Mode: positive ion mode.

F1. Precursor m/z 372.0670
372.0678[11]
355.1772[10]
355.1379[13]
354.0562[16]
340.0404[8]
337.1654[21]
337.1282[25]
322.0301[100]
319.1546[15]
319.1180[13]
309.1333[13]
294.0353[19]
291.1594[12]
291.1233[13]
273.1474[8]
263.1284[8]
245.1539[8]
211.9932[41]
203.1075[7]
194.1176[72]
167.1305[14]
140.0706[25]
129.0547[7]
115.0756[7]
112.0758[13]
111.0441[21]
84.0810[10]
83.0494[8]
Losses from the precursor: H2O to 354.0562. Small ions: 140.0706 C7H10NO2+, 129.0547 C6H9O3+, 115.0756 C6H11O2+, 112.0758 C6H10NO+, 111.0441 C6H7O2+, 84.0810 C5H10N+, 83.0494 C5H7O+. Ranked ion formulas (unconfirmed): C16H19ClNO5S+ (66% of fragment height); C15H19NO6PS+ (62% of fragment height). Eluted at 5.6 min.

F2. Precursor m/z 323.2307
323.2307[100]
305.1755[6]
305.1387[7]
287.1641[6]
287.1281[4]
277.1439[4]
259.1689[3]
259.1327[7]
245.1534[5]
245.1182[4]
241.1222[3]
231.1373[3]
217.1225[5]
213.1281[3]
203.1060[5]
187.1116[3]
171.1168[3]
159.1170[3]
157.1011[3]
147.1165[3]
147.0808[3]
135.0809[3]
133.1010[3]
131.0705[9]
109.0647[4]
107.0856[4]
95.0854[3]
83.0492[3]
Composition C16H32N2NaO3+; not identified further. This ion alone may not settle the call. Eluted at 5.7 min.

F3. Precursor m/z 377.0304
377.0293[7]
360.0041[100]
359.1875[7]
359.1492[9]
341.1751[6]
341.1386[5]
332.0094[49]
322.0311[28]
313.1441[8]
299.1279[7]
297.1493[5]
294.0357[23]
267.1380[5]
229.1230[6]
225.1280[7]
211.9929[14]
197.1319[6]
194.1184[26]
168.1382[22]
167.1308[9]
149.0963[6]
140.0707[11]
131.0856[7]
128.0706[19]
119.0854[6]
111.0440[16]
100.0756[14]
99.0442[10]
Losses from the precursor: NH3 to 360.0041, CH3NO to 332.0094. Small ions: 168.1382 C10H18NO+, 149.0963 C10H13O+, 140.0707 C7H10NO2+, 131.0856 C10H11+, 128.0706 C6H10NO2+, 119.0854 C9H11+, 111.0440 C6H7O2+, 100.0756 C5H10NO+, 99.0442 C5H7O2+. Ranked ion formulas (unconfirmed): C17H15BrFN2O2+ (60% of fragment height). Eluted at 6.1 min.

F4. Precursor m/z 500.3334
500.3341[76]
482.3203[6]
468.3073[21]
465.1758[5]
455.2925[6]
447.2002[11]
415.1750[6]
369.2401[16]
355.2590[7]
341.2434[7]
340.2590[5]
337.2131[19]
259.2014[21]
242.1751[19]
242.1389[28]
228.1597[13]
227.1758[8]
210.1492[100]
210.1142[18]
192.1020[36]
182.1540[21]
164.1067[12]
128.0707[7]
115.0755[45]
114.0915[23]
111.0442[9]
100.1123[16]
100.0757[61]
Ion C25H46N3O7+, likely [M+H]+ of C25H45N3O7; structure open. Confidence 0.88. Eluted at 6.2 min.
Assigned peaks: 100.0757 C5H10NO+ | 100.1123 C6H14N+ | 111.0442 C6H7O2+ | 114.0915 C6H12NO+ | 115.0755 C6H11O2+ | 128.0707 C6H10NO2+ | 164.1067 C10H14NO+ | 182.1540 C11H20NO+ | 192.1020 C11H14NO2+ | 210.1492 C12H20NO2+ | 227.1758 C12H23N2O2+ | 228.1597 C12H22NO3+ | 242.1389 C12H20NO4+ | 242.1751 C13H24NO3+ | 259.2014 C13H27N2O3+ | 337.2131 C18H29N2O4+ | 340.2590 C18H34N3O3+ | 341.2434 C18H33N2O4+ | 355.2590 C19H35N2O4+ | 468.3073 C24H42N3O6+ (CH4O lost) | 500.3341 C25H46N3O7+ (precursor)

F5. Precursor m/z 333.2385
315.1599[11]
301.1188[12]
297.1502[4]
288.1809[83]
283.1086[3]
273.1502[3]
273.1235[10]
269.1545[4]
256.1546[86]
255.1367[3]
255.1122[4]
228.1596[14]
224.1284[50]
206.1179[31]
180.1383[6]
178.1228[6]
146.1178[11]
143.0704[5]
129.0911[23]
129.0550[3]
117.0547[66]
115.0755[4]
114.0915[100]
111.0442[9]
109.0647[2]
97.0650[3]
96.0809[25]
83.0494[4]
Ion C16H33N2O5+, likely [M+NH4]+ of C16H29NO5; structure open. Confidence 0.75. Eluted at 6.3 min.
Assigned peaks: 83.0494 C5H7O+ | 96.0809 C6H10N+ | 111.0442 C6H7O2+ | 114.0915 C6H12NO+ | 117.0547 C5H9O3+ | 129.0911 C7H13O2+ | 143.0704 C7H11O3+ | 146.1178 C7H16NO2+ | 178.1228 C11H16NO+ | 180.1383 C11H18NO+ | 228.1596 C12H22NO3+ | 256.1546 C13H22NO4+ (C3H11NO lost) | 288.1809 C14H26NO5+ (C2H7N lost)

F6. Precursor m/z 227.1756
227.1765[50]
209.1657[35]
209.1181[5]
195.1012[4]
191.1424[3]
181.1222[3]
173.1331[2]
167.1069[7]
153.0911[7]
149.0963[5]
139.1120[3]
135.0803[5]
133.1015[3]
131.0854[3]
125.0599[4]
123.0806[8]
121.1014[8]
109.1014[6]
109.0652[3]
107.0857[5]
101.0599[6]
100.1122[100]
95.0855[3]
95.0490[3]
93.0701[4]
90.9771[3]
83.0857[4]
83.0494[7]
Composition C12H23N2O2+; not identified further. This scan alone may not settle the call. Confidence 0.94. Eluted at 6.5 min.
Assigned peaks: 83.0494 C5H7O+ | 100.1122 C6H14N+ | 101.0599 C5H9O2+ | 107.0857 C8H11+ | 109.1014 C8H13+ | 121.1014 C9H13+ | 123.0806 C8H11O+ | 125.0599 C7H9O2+ | 135.0803 C9H11O+ (C3H12N2O lost) | 149.0963 C10H13O+ (C2H10N2O lost) | 153.0911 C9H13O2+ (C3H10N2 lost) | 167.1069 C10H15O2+ (C2H8N2 lost) | 209.1657 C12H21N2O+ (H2O lost) | 227.1765 C12H23N2O2+ (precursor)

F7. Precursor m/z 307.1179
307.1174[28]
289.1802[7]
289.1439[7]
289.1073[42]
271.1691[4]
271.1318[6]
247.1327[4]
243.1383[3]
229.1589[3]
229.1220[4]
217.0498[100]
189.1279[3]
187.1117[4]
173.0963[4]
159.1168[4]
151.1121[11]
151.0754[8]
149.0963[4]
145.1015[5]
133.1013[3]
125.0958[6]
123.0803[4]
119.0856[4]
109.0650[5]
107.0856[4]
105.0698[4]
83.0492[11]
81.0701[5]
Composition C16H19O6+; not identified further. This scan alone may not settle the call. Confidence 0.97. Eluted at 6.8 min.
Assigned peaks: 81.0701 C6H9+ | 83.0492 C5H7O+ | 105.0698 C8H9+ | 107.0856 C8H11+ | 109.0650 C7H9O+ | 125.0958 C8H13O+ | 145.1015 C11H13+ | 149.0963 C10H13O+ | 151.0754 C9H11O2+ | 151.1121 C10H15O+ | 173.0963 C12H13O+ | 187.1117 C13H15O+ | 217.0498 C12H9O4+ (C4H10O2 lost) | 289.1073 C16H17O5+ (H2O lost) | 307.1174 C16H19O6+ (precursor)

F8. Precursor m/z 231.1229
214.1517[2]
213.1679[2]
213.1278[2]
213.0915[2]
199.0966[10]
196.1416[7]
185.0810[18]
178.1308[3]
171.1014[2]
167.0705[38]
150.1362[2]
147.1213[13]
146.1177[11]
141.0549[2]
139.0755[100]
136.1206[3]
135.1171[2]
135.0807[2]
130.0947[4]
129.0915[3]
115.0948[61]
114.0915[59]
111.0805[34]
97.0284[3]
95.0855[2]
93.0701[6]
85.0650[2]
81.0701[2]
Ion C11H19O5+, likely [M+H]+ of C11H18O5; structure open. Confidence 0.85. Eluted at 6.8 min.
Assigned peaks: 93.0701 C7H9+ | 111.0805 C7H11O+ | 139.0755 C8H11O2+ (C3H8O3 lost) | 167.0705 C9H11O3+ (C2H8O2 lost) | 185.0810 C9H13O4+ (C2H6O lost) | 199.0966 C10H15O4+ (CH4O lost)

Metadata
Source given for the study: environmental samples
Instrument: Q Exactive
Material: reef water dissolved organic matter
Setting: coral reef
Project: Moorea2021 Diel PearlJam Recharge
